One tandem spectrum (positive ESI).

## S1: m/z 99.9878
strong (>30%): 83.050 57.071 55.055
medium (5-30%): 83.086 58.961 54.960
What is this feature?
Unknown. It comes off at 227 s.

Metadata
MS platform: Q Exactive Plus
Method: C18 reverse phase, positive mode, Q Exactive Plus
Material: backyard soil
Setting: city
Extract: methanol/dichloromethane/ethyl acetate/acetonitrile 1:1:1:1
State: OK
Title: Universtiy of Oklahoma USA soils 2019
Tags: soil, citizen science
